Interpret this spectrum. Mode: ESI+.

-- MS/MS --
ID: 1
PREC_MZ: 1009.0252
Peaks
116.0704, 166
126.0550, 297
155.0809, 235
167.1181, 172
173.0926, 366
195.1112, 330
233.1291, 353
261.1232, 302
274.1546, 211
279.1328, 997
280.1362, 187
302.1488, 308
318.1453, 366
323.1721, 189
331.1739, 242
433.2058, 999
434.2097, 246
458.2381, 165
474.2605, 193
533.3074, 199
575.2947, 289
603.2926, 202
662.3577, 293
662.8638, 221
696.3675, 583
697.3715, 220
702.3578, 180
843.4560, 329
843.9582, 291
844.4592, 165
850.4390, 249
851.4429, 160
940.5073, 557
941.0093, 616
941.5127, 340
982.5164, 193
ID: Small ions: 116.0704 C5H10NO2+. No formula scored well. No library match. Retention time: 4.4 min.

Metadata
Source: Homo sapiens
MS platform: maXis
Material: saliva
Method: Vials
Extract: methanol
Time: time point 6
Title: SEED - Saliva Metabolomics
Keywords: SEED, Saliva
